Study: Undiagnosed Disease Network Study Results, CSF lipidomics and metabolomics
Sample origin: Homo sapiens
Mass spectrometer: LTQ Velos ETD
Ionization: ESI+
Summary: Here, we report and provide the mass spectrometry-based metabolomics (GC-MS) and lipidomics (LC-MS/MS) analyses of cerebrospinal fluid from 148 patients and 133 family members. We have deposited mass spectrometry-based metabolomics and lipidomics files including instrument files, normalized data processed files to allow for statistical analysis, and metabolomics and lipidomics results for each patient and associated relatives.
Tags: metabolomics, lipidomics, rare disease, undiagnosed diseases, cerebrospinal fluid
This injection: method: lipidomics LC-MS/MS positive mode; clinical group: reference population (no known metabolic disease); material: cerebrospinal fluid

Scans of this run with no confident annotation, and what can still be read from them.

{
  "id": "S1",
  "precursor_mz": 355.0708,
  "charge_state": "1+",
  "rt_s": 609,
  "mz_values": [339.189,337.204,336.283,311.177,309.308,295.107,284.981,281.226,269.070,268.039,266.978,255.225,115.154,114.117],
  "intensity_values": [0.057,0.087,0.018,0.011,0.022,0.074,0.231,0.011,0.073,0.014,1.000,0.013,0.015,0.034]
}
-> Reads as siloxane background ion. A better scan would help confirm this. Estimated probability 0.93.

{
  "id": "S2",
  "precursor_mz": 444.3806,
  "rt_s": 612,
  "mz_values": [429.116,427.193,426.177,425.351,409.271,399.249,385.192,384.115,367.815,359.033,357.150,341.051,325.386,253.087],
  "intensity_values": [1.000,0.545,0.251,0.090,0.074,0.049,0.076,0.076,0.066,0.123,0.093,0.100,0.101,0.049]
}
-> Reads as siloxane background ion. A better scan would help confirm this. Estimated probability 0.93.

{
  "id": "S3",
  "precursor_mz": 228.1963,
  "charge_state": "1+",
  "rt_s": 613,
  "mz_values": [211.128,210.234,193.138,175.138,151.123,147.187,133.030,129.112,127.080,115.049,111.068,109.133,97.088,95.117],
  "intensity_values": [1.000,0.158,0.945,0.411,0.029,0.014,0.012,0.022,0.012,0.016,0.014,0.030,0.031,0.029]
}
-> Ion formula probably C13H26NO2+. A better scan would help confirm this. Much of the strong signal is not assigned to this ion.

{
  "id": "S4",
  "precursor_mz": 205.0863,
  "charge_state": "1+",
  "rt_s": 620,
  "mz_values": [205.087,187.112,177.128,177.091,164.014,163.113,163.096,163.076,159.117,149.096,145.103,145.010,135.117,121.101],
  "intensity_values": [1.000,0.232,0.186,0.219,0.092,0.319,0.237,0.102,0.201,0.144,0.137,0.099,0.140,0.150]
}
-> Ion formula probably C12H13O3+. A better scan would help confirm this.

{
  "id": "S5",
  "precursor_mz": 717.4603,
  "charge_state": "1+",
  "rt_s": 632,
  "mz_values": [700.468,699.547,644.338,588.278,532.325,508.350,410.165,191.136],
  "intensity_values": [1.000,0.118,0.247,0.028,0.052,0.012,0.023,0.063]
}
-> Ion formula probably C42H61N4O6+. A better scan would help confirm this. Much of the strong signal is not assigned to this ion.

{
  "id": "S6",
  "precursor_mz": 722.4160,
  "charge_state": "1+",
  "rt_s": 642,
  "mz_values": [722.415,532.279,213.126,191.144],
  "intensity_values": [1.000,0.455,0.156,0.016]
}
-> Tentatively Antioxidant TH-1790, Cc1cc(C(C)(C)C)c(O)c(C)c1Cn1c(=O)n(Cc2c(C)cc(C(C)(C)C)c(O)c2C)c(=O)n(Cc2c(C)cc(C(C)(C)C)c(O)c2C)c1=O (C42H57N3O6, [M+Na]+). Class: Benzene and substituted derivatives. Estimated probability 0.57.
Peaks: 722.415 C42H57N3NaO6+ precursor; 532.279 C29H39N3NaO5+; 213.126 C13H18NaO+
Structure candidates for C42H57N3O6 [M+Na]+, most likely first: 57% Antioxidant TH-1790, Cc1cc(C(C)(C)C)c(O)c(C)c1Cn1c(=O)n(Cc2c(C)cc(C(C)(C)C)c(O)c2C)c(=O)n(Cc2c(C)cc(C(C)(C)C)c(O)c2C)c1=O; 4% CCc1cc(Cn2c(=O)n(Cc3cc(CC)c(O)c(C(C)(C)C)c3)c(=O)n(Cc3cc(CC)c(O)c(C(C)(C)C)c3)c2=O)cc(C(C)(C)C)c1O; 4% CC(C)c1cc(Cn2c(=O)n(Cc3cc(C(C)C)c(O)c(C(C)C)c3)c(=O)n(Cc3cc(C(C)C)c(O)c(C(C)C)c3)c2=O)cc(C(C)C)c1O; 35% not listed

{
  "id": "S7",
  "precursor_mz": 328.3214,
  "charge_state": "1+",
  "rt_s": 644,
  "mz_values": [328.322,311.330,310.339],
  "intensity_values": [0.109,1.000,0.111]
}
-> Ion formula probably C20H42NO2+. Much of the strong signal is not assigned to this ion.

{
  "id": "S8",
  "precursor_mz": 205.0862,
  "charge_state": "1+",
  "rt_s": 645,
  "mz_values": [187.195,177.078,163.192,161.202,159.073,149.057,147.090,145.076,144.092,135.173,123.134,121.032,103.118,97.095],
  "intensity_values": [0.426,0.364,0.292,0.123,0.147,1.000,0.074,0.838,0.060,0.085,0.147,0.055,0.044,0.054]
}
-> Ion formula probably C12H13O3+. A better scan would help confirm this. Much of the strong signal is not assigned to this ion.

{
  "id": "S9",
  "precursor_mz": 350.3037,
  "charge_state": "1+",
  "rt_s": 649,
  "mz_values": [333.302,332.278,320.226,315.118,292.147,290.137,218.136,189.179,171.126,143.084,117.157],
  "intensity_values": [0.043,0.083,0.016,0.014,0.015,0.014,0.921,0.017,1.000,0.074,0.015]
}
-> Ion formula C20H41NNaO2+; adduct and structure open. Another ion of the same compound would help confirm this.

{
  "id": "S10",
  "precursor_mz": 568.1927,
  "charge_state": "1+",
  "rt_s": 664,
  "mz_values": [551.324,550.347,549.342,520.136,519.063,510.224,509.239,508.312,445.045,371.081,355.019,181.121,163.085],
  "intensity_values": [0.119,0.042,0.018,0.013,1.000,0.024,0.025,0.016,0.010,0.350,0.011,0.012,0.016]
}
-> Reads as siloxane background ion. A better scan would help confirm this. Estimated probability 0.93.

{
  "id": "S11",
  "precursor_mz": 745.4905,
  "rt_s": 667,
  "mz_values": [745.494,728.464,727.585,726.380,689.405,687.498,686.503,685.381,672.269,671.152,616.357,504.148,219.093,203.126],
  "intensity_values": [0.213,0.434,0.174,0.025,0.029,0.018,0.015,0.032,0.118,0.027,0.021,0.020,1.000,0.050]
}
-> Ion C44H65N4O6+, likely [M+NH4]+ of C44H61N3O6; structure open. Another ion of the same compound would help confirm this. Estimated probability 0.71.
Peaks: 745.494 C44H65N4O6+ precursor; 728.464 C44H62N3O6+ loss of NH3; 219.093 C15H11N2+

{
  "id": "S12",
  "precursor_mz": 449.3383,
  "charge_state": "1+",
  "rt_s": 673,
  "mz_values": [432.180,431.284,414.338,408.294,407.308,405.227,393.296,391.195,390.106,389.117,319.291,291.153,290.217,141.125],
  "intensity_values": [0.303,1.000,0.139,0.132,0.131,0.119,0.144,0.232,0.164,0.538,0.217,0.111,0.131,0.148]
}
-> Ion formula probably C26H45N2O4+. A better scan would help confirm this. Much of the strong signal is not assigned to this ion.

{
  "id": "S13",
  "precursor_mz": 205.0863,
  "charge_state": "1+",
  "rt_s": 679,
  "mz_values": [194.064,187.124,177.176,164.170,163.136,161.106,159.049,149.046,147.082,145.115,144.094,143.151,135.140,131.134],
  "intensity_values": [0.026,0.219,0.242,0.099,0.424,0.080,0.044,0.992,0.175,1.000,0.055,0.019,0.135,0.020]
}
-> Ion formula probably C12H13O3+. A better scan would help confirm this. Much of the strong signal is not assigned to this ion.

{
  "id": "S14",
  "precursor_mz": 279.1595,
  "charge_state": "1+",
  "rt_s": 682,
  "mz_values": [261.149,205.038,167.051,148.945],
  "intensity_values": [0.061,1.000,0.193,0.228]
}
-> Ion formula C16H23O4+; adduct and structure open. A better scan would help confirm this. Much of the strong signal is not assigned to this ion.

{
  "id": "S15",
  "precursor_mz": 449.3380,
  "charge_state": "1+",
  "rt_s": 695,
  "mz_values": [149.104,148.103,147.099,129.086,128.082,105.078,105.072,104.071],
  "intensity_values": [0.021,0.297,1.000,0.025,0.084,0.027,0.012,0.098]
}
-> Ion formula probably C26H45N2O4+. A better scan would help confirm this. Much of the strong signal is not assigned to this ion.

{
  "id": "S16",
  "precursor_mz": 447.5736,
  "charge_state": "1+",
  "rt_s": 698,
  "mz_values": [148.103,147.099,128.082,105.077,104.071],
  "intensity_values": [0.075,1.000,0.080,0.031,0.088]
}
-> Fragments with one fitting formula: 128.082 C5H10N3O+, 104.071 C4H10NO2+. Formula: undetermined. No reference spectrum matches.

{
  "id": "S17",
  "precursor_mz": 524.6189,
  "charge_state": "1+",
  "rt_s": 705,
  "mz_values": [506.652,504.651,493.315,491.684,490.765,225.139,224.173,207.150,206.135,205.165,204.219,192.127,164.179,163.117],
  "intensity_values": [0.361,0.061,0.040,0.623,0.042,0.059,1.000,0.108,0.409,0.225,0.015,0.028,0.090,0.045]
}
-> Reads as inorganic or metal-containing ion. A better scan would help confirm this. Estimated probability 0.78.

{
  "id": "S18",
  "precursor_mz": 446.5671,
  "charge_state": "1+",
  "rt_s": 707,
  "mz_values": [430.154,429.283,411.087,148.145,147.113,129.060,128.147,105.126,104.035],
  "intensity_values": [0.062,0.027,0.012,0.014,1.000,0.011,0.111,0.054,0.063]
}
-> Fragments with one fitting formula: 147.113 C6H15N2O2+, 104.035 C3H6NO3+. Formula: undetermined. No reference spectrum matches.

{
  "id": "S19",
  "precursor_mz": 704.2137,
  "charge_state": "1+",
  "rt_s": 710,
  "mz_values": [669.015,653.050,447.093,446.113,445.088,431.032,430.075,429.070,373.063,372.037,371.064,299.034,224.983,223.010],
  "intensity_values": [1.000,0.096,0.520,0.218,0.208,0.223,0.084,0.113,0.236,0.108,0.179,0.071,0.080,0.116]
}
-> Reads as siloxane background ion. A better scan would help confirm this. Estimated probability 0.93.

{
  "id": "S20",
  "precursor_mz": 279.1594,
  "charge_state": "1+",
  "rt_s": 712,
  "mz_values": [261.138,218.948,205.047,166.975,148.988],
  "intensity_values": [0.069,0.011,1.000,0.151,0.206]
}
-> Ion formula C16H23O4+; adduct and structure open. A better scan would help confirm this. Much of the strong signal is not assigned to this ion.

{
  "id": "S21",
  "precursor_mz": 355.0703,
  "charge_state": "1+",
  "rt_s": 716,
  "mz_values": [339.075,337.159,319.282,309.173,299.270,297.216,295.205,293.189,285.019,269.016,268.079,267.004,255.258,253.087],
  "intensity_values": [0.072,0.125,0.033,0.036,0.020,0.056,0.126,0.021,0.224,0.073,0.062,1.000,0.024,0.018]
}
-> Reads as siloxane background ion. A better scan would help confirm this. Estimated probability 0.93.

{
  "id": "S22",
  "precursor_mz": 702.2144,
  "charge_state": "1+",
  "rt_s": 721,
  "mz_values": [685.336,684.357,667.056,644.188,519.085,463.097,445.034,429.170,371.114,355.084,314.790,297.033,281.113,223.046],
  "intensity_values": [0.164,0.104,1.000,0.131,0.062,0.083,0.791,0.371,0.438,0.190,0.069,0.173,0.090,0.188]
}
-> Reads as siloxane background ion. A better scan would help confirm this. Estimated probability 0.93.

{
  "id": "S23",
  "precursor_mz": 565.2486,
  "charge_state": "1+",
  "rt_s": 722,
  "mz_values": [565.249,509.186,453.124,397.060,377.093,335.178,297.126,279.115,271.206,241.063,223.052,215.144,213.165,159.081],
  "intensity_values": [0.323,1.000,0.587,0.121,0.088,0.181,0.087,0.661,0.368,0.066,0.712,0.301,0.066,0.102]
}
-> Ion formula probably C29H43O7P2+. Estimated probability 0.58.
Peaks: 565.249 C29H43O7P2+ precursor; 509.186 C25H35O7P2+ loss of C4H8; 453.124 C21H27O7P2+; 397.060 C17H19O7P2+; 377.093 C15H23O7P2+; 335.178 C19H28O3P+; 297.126 C15H22O4P+; 279.115 C15H20O3P+; 271.206 C19H27O+; 241.063 C11H14O4P+; 223.052 C11H12O3P+; 215.144 C15H19O+; 213.165 C16H21+; 159.081 C11H11O+

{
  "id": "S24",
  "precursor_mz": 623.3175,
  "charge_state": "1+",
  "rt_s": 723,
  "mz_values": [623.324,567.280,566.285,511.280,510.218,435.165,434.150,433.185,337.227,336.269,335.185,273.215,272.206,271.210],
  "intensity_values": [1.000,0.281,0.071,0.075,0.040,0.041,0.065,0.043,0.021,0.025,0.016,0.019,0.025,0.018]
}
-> Ion formula probably C33H51O7P2+. What was isolated is the M+2 isotope of that ion.

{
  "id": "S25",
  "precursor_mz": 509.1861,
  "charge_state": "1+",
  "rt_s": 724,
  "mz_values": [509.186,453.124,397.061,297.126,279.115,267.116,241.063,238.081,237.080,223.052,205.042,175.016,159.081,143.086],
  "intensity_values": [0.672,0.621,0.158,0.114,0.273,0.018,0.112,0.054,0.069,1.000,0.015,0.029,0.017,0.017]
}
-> Reads as metal adduct ion. Estimated probability 0.66.

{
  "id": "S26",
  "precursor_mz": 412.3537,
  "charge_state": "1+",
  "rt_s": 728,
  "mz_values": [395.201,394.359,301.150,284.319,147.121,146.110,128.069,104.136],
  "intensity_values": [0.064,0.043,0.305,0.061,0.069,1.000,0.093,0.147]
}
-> Ion C23H46N3O3+, likely [M+H]+ of C23H45N3O3; structure open. A better scan would help confirm this. Estimated probability 0.90.
Peaks: 146.110 C11H14+•
Structure candidates for C23H45N3O3 [M+H]+, most likely first: 11% CCCCCCCCCCCCCCCCCC(=O)NC(=N)N(C)CC(=O)OC (in silico); 3% CCCCCCCCCCCCCCCCCC(=O)N(CCCC(=O)O)C(=N)N (in silico); 86% not listed

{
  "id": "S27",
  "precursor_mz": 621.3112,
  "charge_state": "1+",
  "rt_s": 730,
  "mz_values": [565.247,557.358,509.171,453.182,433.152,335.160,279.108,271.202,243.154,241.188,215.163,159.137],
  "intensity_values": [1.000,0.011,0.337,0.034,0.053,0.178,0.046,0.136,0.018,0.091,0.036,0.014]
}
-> Ion formula C33H51O7P2+; adduct and structure open. A better scan would help confirm this.

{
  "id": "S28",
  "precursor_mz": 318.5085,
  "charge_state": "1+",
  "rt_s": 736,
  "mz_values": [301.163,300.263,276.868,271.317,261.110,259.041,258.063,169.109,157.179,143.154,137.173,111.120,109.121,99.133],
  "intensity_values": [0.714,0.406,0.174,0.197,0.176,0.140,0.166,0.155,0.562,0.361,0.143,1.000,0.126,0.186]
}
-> Formula: undetermined. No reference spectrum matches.

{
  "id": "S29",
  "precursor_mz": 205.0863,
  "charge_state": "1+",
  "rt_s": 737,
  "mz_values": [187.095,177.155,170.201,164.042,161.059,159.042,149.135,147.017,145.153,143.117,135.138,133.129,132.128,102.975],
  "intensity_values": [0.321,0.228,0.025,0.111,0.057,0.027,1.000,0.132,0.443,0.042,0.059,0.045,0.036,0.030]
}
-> Ion formula probably C12H13O3+. A better scan would help confirm this. Much of the strong signal is not assigned to this ion.
